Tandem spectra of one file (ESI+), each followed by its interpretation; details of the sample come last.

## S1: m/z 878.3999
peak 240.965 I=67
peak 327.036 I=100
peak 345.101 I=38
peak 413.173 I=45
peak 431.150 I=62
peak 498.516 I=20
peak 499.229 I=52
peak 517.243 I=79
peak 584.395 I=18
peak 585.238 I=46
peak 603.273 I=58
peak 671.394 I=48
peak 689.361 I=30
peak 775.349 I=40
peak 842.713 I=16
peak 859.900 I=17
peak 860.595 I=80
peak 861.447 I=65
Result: Best ion formula, uncertain: C40H64NO20+. Another ion of the same compound would help confirm this. RT 2.5 min.
Assigned peaks: 689.361: C33H55NO14+•; 585.238: C24H41O16+; 584.395: C35H54NO6+; 517.243: C28H37O9+; 431.150: C29H21NO3+•; 413.173: C27H25O4+; 345.101: C11H21O12+; 327.036: C16H9NO7+•

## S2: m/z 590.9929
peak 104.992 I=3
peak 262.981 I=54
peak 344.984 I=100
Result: Likely inorganic or metal-containing ion. RT 2.6 min.

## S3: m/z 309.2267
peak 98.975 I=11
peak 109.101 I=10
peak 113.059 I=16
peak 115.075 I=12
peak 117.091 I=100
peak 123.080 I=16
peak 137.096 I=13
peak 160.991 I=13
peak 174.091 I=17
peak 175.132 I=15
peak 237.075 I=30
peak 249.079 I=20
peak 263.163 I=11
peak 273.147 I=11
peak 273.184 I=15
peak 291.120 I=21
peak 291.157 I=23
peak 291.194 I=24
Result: Fragments with one fitting formula: 117.091 C6H13O2+, 109.101 C8H13+. No formula scored well. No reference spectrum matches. RT 3.0 min.

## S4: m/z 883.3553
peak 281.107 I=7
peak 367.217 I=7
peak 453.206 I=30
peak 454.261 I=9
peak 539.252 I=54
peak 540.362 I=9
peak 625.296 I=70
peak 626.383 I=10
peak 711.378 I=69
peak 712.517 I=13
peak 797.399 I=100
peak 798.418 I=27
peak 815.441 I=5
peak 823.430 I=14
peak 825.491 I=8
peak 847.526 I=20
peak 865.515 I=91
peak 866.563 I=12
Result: Best ion formula, uncertain: C40H60NaO20+. A better scan would help confirm this. RT 4.3 min.

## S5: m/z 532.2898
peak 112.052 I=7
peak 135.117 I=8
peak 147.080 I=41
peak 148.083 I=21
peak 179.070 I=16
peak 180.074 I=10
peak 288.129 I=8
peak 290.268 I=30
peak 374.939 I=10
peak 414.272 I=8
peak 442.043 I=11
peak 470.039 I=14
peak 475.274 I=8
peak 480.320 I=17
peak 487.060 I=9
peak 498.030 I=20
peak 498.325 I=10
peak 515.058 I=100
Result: Fragments with one fitting formula: 135.117 C10H15+. No formula scored well. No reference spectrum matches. RT 5.1 min.

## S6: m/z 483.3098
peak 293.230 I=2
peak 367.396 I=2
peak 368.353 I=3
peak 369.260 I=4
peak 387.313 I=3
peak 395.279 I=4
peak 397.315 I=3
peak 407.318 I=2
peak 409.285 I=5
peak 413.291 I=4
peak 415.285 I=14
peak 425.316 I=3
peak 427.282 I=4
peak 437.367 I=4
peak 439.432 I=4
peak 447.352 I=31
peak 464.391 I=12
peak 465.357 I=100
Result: Ion formula C30H43O5+; adduct and structure open. A better scan would help confirm this. Some main peaks are unassigned, so the spectrum may be mixed. RT 6.0 min.

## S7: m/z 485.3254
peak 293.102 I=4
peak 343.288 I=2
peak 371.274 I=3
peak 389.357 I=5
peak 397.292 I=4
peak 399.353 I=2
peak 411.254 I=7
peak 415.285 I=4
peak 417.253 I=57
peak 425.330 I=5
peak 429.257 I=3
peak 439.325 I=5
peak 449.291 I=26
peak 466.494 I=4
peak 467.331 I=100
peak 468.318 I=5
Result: Ion formula C30H45O5+; adduct and structure open. A better scan would help confirm this. Some main peaks are unassigned, so the spectrum may be mixed. RT 6.3 min.

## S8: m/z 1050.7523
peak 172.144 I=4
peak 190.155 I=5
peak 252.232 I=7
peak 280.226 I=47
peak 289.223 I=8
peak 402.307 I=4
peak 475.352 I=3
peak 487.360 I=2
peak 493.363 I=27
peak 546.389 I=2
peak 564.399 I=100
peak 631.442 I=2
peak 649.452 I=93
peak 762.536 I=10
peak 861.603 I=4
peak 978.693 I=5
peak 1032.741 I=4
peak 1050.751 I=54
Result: Likely formula C54H99N9O11 ([M+H]+, ion C54H100N9O11+). Likely class: Peptidomimetics. RT 6.9 min.
Candidates for C54H99N9O11 [M+H]+, with the chance of each: 30% Emericellipsin A, CCCCCCCCC(C)C(=O)N1CCC(C)C1C(=O)NC(CC(C)CC(O)CC(=O)CC)C(=O)NC(C)C(=O)NC(C)(C)C(=O)NC(C(=O)NC(C)(CC)C(=O)NCCC(=O)NC(C)CNCCO)C(C)CC; 3% CCCCCCCCC(C)C(=O)N1CC(C)CC1C(=O)NC(CC(C)CC(O)CC(=O)CC)C(=O)NC(C)C(=O)NC(C)(C)C(=O)NC(C(=O)NC(C)(CC)C(=O)NCCC(=O)NC(C)CNCCO)C(C)CC (in silico); 67% not listed
Assigned peaks: 1050.751: C54H100N9O11+ (precursor); 1032.741: C54H98N9O10+ loss of H2O; 978.693: C50H92N9O10+ loss of C4H8O; 762.536: C41H72N5O8+; 289.223: C13H29N4O3+; 280.226: C17H30NO2+; 252.232: C16H30NO+; 190.155: C8H20N3O2+

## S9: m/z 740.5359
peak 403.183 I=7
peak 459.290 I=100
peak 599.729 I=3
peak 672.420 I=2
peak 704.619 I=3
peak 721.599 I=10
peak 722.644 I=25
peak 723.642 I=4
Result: Candidate ion formulas, none certain: C45H75NO5P+ (45% of fragment height). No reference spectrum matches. RT 9.9 min.

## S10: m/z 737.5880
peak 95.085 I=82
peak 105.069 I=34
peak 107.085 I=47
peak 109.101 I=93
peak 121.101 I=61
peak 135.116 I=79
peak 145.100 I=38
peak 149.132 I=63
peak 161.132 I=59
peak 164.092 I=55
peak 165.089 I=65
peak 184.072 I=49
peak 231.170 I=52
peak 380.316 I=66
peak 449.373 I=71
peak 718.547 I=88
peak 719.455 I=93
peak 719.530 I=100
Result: Fragments with one fitting formula: 161.132 C12H17+, 149.132 C11H17+, 145.100 C11H13+, 135.116 C10H15+, 121.101 C9H13+, 109.101 C8H13+, 107.085 C8H11+, 95.085 C7H11+. No formula scored well. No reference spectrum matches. RT 13.5 min.

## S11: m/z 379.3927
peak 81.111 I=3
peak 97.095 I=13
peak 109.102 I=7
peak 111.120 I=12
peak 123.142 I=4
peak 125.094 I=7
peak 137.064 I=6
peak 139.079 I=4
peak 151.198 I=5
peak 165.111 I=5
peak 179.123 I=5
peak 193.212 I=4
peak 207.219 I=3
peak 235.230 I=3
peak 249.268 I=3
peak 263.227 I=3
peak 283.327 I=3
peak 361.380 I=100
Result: Best ion formula, uncertain: C26H51O+. RT 15.5 min.

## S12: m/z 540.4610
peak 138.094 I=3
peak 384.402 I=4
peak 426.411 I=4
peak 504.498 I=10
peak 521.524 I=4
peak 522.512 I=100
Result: Ion formula C32H62NO5+; adduct and structure open. A better scan would help confirm this. Some main peaks are unassigned, so the spectrum may be mixed. RT 17.3 min.

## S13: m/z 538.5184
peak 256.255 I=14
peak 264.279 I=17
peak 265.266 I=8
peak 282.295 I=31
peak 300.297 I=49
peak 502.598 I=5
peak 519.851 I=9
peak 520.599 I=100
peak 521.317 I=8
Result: Ion formula C34H68NO3+; adduct and structure open. A better scan would help confirm this. Some main peaks are unassigned, so the spectrum may be mixed. RT 20.1 min.

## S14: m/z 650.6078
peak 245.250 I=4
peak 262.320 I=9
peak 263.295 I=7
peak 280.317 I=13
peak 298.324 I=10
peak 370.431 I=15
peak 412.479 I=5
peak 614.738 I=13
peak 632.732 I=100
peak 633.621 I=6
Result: Ion formula C41H80NO4+; adduct and structure open. A better scan would help confirm this. Some main peaks are unassigned, so the spectrum may be mixed. RT 23.9 min.

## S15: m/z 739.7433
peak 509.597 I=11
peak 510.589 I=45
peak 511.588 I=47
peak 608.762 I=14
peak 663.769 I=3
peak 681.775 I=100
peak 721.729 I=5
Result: Best ion formula, uncertain: C48H97O4+. What was isolated is the M+2 isotope of that ion. RT 29.3 min.

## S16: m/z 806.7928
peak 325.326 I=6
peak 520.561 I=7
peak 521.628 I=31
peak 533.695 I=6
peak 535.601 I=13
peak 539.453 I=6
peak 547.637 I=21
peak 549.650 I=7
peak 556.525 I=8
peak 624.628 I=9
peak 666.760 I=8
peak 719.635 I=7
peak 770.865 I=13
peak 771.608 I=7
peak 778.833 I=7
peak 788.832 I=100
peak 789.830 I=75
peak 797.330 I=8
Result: Best ion formula, uncertain: C52H104NO4+. A better scan would help confirm this. RT 29.6 min.

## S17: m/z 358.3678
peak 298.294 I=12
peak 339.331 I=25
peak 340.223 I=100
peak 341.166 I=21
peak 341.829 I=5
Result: Best ion formula, uncertain: C22H48NO2+. RT 33.7 min.

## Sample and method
Source given for the study: soil microbial community
Mass spectrometer: LTQ Orbitrap Velos Pro
Material: arid grassland soil
Method: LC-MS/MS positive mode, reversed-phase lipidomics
Time: 10 min after wet-up
Treatment: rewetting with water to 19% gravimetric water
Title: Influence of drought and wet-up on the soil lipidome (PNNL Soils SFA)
Keywords: soil lipidomics, drought, wet-up
Accession: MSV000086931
